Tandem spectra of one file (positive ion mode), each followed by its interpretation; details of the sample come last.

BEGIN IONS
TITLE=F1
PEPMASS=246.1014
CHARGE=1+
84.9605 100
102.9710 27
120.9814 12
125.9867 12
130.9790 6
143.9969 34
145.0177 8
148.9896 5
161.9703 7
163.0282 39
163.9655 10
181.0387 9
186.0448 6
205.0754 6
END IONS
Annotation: Probably not a sample metabolite as such: calcium adduct ion, CaC9H20NO4+. tR 15.8 min. CE 30.

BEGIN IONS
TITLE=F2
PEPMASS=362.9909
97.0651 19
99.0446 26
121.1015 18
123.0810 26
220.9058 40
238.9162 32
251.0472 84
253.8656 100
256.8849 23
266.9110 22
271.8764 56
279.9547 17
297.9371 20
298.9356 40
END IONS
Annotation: No formula scored well. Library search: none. The spectrum may be mixed. tR 15.9 min. CE 30.

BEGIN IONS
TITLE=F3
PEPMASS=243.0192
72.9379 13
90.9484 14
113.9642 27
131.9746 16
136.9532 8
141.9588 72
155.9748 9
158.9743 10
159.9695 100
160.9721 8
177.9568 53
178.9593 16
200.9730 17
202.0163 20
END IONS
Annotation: Reads as inorganic or metal-containing ion. tR 16.0 min. CE 30.

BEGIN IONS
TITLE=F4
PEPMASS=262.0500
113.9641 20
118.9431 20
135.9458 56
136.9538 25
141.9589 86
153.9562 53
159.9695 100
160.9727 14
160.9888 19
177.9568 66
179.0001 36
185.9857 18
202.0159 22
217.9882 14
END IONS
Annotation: Reads as inorganic or metal-containing ion. The spectrum may be mixed. tR 16.0 min. CE 30.

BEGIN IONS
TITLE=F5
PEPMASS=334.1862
89.0604 55 C4H9O2+
95.0862 63 C7H11+
97.0655 100 C6H9O+
101.0603 76 C5H9O2+
113.0600 65 C6H9O2+
115.0763 63 C6H11O2+
149.0237 67 C8H5O3+
232.9254 57
250.9349 96
252.9218 69
253.8669 97
268.9109 49
270.9041 47
271.8777 65
END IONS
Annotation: Tentative composition C15H28NO7+. The call may need more than this one scan. tR 16.0 min. CE 30.

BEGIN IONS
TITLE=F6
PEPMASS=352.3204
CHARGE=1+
57.0708 35 C4H9+
59.0500 40 C3H7O+
81.0706 78 C6H9+
83.0863 70 C6H11+
95.0863 100 C7H11+
97.0655 60 C6H9O+
101.0604 58 C5H9O2+
109.1016 89 C8H13+
116.0534 48
172.1163 48
326.8786 57
333.8180 43
END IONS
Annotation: Ion C22H42NO2+, likely [M+NH4]+ of C22H38O2; structure open. This scan alone may not settle the call. tR 16.1 min. CE 30.

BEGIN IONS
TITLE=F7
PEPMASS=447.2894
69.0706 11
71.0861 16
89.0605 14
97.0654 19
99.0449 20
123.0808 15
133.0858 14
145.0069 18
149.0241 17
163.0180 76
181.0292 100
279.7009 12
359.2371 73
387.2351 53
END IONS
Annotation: No formula scored well. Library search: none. tR 16.1 min. CE 30.

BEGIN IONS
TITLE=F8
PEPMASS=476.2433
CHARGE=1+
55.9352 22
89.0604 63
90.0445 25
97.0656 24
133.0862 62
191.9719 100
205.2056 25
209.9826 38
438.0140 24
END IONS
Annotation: No formula scored well. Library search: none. tR 16.1 min. CE 30.

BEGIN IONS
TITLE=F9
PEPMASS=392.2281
57.0708 10 C4H9+
71.0864 14 C5H11+
149.0237 100 C8H5O3+
150.0270 19
167.0342 10 C8H7O4+
END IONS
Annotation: Tentative composition C18H34NO8+. The call may need more than this one scan. The spectrum may be mixed. tR 16.2 min. CE 30.

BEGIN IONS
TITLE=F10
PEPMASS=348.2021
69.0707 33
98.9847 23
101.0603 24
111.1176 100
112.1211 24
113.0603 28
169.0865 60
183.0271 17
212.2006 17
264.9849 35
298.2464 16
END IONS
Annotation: No formula scored well. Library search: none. tR 16.2 min. CE 30.

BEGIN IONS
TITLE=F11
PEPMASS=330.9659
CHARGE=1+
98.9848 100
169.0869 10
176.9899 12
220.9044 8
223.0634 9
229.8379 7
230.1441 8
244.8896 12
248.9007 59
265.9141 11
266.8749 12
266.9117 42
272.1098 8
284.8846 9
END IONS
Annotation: Reads as inorganic or metal-containing ion. tR 16.2 min. CE 30.

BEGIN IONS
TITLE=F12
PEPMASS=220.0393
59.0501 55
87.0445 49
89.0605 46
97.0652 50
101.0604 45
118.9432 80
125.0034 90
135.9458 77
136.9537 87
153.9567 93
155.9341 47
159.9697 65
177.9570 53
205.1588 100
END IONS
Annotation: Probably not a sample metabolite as such: iron adduct ion, FeC7H16O4+. tR 16.3 min. CE 30.

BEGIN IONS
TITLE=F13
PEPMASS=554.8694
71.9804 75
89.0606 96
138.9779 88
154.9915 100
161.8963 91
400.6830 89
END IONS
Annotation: Reads as inorganic or metal-containing ion. tR 16.3 min. CE 30.

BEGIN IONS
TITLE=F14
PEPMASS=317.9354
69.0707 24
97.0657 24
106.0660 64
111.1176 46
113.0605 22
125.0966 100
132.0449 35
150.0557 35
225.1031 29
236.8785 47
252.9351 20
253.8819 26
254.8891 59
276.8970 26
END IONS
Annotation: No formula scored well. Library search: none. The spectrum may be mixed. tR 16.3 min. CE 30.

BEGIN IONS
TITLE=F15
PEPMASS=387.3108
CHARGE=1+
57.0344 76 C3H5O+
57.0707 71 C4H9+
71.0862 63 C5H11+
75.0448 100 C3H7O2+
81.0707 31 C6H9+
85.1019 37 C6H13+
95.0866 45 C7H11+
101.0602 30 C5H9O2+
123.0810 33 C8H11O+
123.1175 33 C9H15+
129.0551 94 C6H9O3+
147.0653 88 C6H11O4+
327.0784 47
355.0688 34
END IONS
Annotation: Ion C22H43O5+, likely [M+H]+ of C22H42O5; structure open. tR 16.4 min. CE 30.

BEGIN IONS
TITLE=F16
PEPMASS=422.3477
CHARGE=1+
57.0344 24 C3H5O+
57.0708 20 C4H9+
71.0862 25 C5H11+
75.0448 48 C3H7O2+
83.0862 17 C6H11+
89.0604 21
95.0862 21 C7H11+
109.1017 21 C8H13+
131.0706 23 C6H11O3+
133.0859 16
239.2368 17
313.2739 100 C19H37O3+
314.2765 27
387.3102 16
END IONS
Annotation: Tentatively [3-(2,3-dihydroxypropoxy)-2-hydroxypropyl] hexadecanoate, CCCCCCCCCCCCCCCC(=O)OCC(O)COCC(O)CO or a related isomer (C22H44O6, [M+NH4]+). Class: Glycerolipids. tR 16.4 min. CE 30.
Chance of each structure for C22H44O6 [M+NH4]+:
  [3-(2,3-dihydroxypropoxy)-2-hydroxypropyl] hexadecanoate, CCCCCCCCCCCCCCCC(=O)OCC(O)COCC(O)CO: 24%
  CC(C)CCCCCCCCCCCCC(=O)OCC(O)COCC(O)CO: 5%
  CCCCCCCCCCCCCCCC(=O)OC(CO)COCC(O)CO (in silico): 5%
  [2-(2,3-dihydroxypropoxy)-3-hydroxypropyl] hexadecanoate, CCCCCCCCCCCCCCCC(=O)OCC(CO)OCC(O)CO: 4%
  none of these: 62%

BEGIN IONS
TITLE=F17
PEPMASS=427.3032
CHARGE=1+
57.0704 8 C4H9+
85.0294 10 C4H5O2+
95.0863 10 C7H11+
97.0655 11 C6H9O+
109.1019 14 C8H13+
111.1173 14 C8H15+
427.3031 100 C22H44NaO6+ (precursor)
END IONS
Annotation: Tentatively [3-(2,3-dihydroxypropoxy)-2-hydroxypropyl] hexadecanoate, CCCCCCCCCCCCCCCC(=O)OCC(O)COCC(O)CO or a related isomer (C22H44O6, [M+Na]+). Class: Glycerolipids. This ion alone may not settle the call. tR 16.4 min. CE 30.

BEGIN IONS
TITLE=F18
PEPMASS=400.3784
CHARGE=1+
89.0603 16
114.0918 14 C6H12NO+
130.9620 4
133.0861 6
153.0908 4 C9H13O2+
186.1669 4
261.7848 4
282.9527 5
311.2946 100 C20H39O2+
312.2981 26
400.3774 21 C24H50NO3+ (precursor)
END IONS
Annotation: Tentatively 2-hydroxyethyl-dimethyl-(2-octadecanoyloxyethyl)azanium, CCCCCCCCCCCCCCCCCC(=O)OCC[N+](C)(C)CCO or a related isomer (C24H50NO3, [M]+). tR 16.5 min. CE 30.
Chance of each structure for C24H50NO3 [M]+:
  2-hydroxyethyl-dimethyl-(2-octadecanoyloxyethyl)azanium, CCCCCCCCCCCCCCCCCC(=O)OCC[N+](C)(C)CCO: 42%
  none of these: 58%

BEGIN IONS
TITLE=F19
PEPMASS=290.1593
69.0708 65 C5H9+
70.0740 30
111.1173 100 C8H15+
112.1208 81
113.1241 22
127.0757 22 C7H11O2+
167.1079 14 C10H15O2+
169.0865 69 C9H13O3+
185.1174 12 C10H17O3+
208.9330 14
224.9277 69
226.9288 13
227.1282 17 C12H19O4+
266.9745 21
END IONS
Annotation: Tentative composition C13H24NO6+. tR 16.5 min. CE 30.

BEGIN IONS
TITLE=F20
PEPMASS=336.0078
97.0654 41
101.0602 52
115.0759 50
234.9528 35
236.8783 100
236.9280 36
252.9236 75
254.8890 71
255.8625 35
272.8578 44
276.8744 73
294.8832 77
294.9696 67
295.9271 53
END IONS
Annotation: Reads as metal adduct ion. The spectrum may be mixed. tR 16.5 min. CE 30.

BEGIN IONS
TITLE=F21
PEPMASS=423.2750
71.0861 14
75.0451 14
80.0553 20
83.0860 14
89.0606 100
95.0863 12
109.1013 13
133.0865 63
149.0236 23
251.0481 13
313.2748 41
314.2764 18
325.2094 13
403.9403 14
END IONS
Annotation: No formula scored well. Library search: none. tR 16.5 min. CE 30.

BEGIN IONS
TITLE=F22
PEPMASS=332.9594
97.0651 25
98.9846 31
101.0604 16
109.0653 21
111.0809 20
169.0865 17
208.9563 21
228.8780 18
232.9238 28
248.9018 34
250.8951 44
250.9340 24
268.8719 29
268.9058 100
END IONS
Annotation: Reads as inorganic or metal-containing ion. tR 16.6 min. CE 30.

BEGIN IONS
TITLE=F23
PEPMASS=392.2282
57.0708 10 C4H9+
71.0863 13 C5H11+
149.0237 100 C8H5O3+
150.0270 17
167.0344 9 C8H7O4+
END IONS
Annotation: Tentative composition C18H34NO8+. The call may need more than this one scan. The spectrum may be mixed. tR 16.6 min. CE 30.

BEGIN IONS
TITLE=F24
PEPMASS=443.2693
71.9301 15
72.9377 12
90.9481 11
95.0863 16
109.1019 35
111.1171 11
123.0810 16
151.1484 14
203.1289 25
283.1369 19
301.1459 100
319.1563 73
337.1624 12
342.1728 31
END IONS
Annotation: No formula scored well. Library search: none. tR 16.6 min. CE 30.

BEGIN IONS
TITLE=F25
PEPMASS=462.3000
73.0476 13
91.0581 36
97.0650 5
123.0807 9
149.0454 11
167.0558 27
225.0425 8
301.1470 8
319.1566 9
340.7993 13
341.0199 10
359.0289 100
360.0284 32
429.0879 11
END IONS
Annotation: Reads as siloxane background ion. The spectrum may be mixed. tR 16.6 min. CE 30.

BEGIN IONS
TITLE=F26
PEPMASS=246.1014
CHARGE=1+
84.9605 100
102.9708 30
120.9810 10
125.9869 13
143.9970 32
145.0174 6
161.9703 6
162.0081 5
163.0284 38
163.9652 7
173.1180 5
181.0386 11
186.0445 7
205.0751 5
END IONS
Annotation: Probably not a sample metabolite as such: calcium adduct ion, CaC9H20NO4+. tR 16.7 min. CE 30.

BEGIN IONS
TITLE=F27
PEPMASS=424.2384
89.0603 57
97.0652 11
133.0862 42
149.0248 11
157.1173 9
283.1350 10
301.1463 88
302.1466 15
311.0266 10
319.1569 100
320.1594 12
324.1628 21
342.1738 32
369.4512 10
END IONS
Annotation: No formula scored well. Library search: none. tR 16.7 min. CE 30.

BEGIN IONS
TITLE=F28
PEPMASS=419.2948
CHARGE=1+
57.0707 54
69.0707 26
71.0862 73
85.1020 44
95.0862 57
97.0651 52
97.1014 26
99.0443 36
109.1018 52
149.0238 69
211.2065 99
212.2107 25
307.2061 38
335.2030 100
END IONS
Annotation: No formula scored well. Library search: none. tR 16.7 min. CE 30.

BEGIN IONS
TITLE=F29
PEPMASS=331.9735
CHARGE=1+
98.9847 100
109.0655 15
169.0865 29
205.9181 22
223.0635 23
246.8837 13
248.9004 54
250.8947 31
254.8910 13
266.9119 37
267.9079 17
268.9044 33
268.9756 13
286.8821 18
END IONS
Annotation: Reads as inorganic or metal-containing ion. The spectrum may be mixed. tR 16.8 min. CE 30.

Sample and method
Species named by the depositors: Reticulitermes speratus
Instrument: Q Exactive
Sample metadata: organism: Reticulitermes speratus; isolate: QF_MT552; tissue: Queen food
